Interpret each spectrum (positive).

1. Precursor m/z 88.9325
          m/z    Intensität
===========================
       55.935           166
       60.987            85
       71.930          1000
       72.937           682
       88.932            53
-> Likely inorganic or metal-containing ion.

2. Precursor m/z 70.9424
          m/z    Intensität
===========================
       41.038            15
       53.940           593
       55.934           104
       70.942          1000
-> Likely inorganic or metal-containing ion.

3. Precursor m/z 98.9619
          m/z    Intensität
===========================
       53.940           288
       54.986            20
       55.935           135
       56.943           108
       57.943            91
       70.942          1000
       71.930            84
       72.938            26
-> Likely inorganic or metal-containing ion.

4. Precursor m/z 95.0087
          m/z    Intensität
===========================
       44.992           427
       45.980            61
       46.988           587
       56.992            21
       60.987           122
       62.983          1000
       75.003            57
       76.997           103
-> Likely inorganic or metal-containing ion.

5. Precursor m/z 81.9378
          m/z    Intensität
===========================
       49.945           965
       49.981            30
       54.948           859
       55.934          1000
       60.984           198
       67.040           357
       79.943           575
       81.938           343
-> Likely inorganic or metal-containing ion.

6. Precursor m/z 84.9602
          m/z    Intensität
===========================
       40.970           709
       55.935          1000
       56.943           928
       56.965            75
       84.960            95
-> Likely inorganic or metal-containing ion.

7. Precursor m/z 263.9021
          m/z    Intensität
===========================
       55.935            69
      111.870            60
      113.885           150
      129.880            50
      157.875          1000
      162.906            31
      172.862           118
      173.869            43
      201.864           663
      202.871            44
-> Likely inorganic or metal-containing ion.

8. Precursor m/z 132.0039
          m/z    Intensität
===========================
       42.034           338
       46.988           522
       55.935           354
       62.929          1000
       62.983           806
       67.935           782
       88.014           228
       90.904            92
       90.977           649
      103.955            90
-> Likely inorganic or metal-containing ion.

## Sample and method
Organism: Homo sapiens
Instrument: 6545 Q-TOF LC/MS
Sample metadata: dose: 05 uL injection
Project: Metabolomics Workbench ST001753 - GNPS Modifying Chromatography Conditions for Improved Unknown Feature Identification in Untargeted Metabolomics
Keywords: GNPS
